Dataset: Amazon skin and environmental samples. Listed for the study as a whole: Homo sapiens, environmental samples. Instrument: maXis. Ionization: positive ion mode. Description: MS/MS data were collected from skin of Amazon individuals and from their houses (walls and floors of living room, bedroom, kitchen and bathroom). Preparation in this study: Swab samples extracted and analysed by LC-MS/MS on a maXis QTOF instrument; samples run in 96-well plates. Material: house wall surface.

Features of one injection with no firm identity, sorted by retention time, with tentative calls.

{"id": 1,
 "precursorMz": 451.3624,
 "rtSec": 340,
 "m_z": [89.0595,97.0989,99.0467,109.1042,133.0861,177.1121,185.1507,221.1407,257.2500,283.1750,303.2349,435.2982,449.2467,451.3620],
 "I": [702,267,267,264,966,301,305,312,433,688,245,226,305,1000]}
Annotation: Likely formula C24H50O7 ([M+H]+, ion C24H51O7+). Some main peaks are unassigned, so the spectrum may be mixed.

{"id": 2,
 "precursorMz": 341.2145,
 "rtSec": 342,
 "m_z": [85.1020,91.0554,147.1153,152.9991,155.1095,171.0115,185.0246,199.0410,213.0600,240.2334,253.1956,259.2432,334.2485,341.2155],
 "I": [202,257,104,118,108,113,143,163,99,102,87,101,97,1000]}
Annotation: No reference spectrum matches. No formula scored well. By mass alone: 85.1020 C6H13+.

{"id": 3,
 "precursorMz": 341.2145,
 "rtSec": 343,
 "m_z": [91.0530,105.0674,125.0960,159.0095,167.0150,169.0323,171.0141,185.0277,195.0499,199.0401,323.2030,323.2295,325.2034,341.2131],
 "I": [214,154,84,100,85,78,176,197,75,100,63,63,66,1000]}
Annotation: Ion formula probably C19H33O3S+.

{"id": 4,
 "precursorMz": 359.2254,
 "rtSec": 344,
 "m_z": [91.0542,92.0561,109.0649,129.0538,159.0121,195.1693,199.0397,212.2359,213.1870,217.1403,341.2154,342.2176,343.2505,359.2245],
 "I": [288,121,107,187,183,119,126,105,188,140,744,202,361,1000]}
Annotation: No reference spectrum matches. No formula scored well. Mass differences fit H2O to 341.2154. By mass alone: 91.0542 C7H7+. Often a marker: 91.0542 (benzyl or tropylium); isomers are possible.

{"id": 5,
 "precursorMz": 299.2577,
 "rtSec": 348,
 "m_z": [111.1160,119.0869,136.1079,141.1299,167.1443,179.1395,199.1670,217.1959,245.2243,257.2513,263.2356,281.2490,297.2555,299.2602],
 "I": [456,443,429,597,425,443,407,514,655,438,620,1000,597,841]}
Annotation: Peaks explained: 281.2490 C18H33O2+, 263.2356 C18H31O+, 217.1959 C16H25+, 111.1160 C8H15+. Ion formula C18H35O3+; adduct and structure open.

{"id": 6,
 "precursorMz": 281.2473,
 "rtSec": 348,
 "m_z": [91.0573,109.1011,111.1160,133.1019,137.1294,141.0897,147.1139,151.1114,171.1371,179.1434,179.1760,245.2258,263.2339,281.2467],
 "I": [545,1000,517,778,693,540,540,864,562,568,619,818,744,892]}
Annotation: Ion formula C18H33O2+; adduct and structure open.

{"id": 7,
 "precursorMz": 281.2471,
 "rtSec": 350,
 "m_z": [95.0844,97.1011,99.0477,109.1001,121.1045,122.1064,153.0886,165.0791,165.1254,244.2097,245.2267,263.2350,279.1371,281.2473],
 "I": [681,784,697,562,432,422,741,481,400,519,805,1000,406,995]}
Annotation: Peaks explained: 245.2267 C18H29+, 97.1011 C7H13+. Ion formula C18H33O2+; adduct and structure open. Some main peaks are unassigned, so the spectrum may be mixed.

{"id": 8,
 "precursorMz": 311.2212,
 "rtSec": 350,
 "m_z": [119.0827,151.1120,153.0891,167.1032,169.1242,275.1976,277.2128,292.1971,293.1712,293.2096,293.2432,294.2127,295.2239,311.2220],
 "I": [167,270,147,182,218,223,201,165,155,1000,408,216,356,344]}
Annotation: Ion formula probably C18H31O4+. Some main peaks are unassigned, so the spectrum may be mixed.

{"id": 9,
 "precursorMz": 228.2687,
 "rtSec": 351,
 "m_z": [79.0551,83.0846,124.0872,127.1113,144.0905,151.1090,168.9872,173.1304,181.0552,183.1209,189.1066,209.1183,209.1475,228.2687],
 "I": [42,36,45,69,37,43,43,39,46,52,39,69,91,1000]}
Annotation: Ion formula probably C15H34N+.

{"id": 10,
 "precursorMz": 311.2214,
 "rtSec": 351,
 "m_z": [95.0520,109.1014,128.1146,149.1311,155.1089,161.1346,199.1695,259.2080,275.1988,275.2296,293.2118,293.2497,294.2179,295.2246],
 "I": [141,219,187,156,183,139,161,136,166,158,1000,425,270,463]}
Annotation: Assigned ions: 293.2118 C18H29O3+, 275.1988 C18H27O2+, 109.1014 C8H13+. Likely formula C18H30O4 ([M+H]+, ion C18H31O4+).

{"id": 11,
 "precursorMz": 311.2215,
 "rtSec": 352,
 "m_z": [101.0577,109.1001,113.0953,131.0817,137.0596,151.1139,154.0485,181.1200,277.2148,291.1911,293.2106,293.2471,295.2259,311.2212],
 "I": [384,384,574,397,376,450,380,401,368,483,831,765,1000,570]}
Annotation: Fragments: 293.2106 C18H29O3+, 137.0596 C8H9O2+, 113.0953 C7H13O+. Ion formula C18H31O4+; adduct and structure open.

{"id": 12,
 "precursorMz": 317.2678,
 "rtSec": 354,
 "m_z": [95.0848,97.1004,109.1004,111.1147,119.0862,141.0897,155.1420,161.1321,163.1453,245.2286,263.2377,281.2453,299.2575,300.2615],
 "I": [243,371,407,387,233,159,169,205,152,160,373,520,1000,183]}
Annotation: Ion formula probably C18H37O4+.

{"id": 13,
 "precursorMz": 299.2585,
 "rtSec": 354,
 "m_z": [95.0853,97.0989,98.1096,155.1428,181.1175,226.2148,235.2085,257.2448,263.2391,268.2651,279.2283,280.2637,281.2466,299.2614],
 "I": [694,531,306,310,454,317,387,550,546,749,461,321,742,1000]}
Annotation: Ion formula C18H35O3+; adduct and structure open.

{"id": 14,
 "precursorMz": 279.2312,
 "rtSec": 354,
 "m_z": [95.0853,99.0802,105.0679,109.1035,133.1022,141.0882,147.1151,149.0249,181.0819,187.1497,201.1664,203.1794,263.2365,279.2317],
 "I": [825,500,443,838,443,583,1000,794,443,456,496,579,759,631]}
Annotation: Ion formula probably C18H31O2+. Some main peaks are unassigned, so the spectrum may be mixed.

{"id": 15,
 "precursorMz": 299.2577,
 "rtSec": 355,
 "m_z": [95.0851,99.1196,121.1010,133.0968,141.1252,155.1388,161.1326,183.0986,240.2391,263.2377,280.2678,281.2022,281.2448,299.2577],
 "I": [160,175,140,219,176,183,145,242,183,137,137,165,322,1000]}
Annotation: Ion formula C18H35O3+; adduct and structure open.

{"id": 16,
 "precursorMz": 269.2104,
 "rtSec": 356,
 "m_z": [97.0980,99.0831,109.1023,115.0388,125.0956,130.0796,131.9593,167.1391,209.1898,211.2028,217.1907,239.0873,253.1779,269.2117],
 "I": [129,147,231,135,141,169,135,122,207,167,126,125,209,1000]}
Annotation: Peaks explained: 209.1898 C14H25O+, 125.0956 C8H13O+, 115.0388 C5H7O3+. Ion formula probably C16H29O3+.

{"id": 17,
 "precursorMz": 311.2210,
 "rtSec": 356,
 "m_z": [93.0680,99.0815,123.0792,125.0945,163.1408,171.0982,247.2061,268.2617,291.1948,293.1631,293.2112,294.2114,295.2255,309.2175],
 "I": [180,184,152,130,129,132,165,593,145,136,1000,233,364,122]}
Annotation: Ion formula C18H31O4+; adduct and structure open. This scan alone may not settle the call.

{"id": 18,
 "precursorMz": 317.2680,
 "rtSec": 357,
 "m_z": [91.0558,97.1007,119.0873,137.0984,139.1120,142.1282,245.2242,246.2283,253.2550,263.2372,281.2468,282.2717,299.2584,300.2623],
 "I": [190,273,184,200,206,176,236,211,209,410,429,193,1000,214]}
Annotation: Main product ions: 299.2584 C18H35O3+, 281.2468 C18H33O2+, 263.2372 C18H31O+, 97.1007 C7H13+. Ion formula probably C18H37O4+.

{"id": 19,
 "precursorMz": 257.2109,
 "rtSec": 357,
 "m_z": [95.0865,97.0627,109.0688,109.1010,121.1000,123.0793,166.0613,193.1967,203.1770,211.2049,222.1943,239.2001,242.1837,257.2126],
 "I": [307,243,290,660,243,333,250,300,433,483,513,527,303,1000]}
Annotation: Ion formula C15H29O3+; adduct and structure open.

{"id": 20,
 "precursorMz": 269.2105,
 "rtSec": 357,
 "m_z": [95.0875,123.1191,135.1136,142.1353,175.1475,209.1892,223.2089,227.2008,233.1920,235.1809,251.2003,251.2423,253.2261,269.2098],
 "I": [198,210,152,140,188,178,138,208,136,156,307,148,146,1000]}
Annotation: Ion formula probably C16H29O3+.

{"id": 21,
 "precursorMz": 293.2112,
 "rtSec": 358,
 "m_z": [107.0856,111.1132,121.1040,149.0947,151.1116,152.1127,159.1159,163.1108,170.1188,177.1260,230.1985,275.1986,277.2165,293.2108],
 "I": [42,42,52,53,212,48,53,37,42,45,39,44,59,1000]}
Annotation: Ion formula C18H29O3+; adduct and structure open.

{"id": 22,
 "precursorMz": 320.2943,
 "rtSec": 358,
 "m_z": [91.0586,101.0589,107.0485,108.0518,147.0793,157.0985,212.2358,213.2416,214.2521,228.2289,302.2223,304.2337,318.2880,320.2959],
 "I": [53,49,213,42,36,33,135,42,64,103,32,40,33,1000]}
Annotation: Fragments: 214.2521 C14H32N+, 107.0485 C7H7O+. Ion formula probably C21H38NO+.

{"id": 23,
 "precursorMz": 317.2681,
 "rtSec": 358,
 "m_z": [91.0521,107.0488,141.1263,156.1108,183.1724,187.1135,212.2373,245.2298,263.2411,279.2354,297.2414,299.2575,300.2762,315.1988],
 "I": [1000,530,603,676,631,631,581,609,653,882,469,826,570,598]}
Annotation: Ion formula probably C18H37O4+. Some main peaks are unassigned, so the spectrum may be mixed.

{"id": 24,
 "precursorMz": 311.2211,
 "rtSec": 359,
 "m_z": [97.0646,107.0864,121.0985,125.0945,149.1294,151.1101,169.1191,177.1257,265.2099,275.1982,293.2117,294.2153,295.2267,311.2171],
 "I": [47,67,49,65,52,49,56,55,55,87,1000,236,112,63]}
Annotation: Likely formula C18H30O4 ([M+H]+, ion C18H31O4+).

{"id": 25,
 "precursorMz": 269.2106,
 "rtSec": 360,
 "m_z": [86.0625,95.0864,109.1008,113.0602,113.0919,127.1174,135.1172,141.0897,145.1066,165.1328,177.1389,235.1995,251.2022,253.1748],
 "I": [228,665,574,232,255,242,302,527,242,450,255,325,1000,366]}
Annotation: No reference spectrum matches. No formula scored well. By mass alone: 135.1172 C10H15+, 113.0602 C6H9O2+, 109.1008 C8H13+, 95.0864 C7H11+.

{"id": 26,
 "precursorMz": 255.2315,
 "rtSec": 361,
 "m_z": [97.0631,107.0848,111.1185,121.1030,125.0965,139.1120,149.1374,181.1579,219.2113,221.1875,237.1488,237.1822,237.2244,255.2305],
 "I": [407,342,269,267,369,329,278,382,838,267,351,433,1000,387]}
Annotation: Peaks explained: 219.2113 C16H27+, 181.1579 C12H21O+, 125.0965 C8H13O+, 107.0848 C8H11+. Ion formula C16H31O2+; adduct and structure open.

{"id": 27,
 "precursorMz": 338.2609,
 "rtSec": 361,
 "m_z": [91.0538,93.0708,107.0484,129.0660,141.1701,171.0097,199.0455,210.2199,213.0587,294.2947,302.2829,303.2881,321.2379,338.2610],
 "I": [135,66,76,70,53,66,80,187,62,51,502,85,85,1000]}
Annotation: Peaks explained: 302.2829 C21H36N+, 93.0708 C7H9+, 91.0538 C7H7+. Ion formula probably C21H37ClN+.

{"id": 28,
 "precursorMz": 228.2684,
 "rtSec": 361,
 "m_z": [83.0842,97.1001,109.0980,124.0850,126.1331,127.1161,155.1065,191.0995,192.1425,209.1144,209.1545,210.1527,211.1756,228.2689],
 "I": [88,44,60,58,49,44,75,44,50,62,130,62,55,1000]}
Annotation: Ion formula probably C15H34N+.

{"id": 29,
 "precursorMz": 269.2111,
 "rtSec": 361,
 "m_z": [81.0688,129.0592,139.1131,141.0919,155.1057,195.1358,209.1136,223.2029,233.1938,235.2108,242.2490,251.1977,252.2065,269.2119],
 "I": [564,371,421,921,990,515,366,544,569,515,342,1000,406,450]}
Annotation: Ion formula probably C16H29O3+.
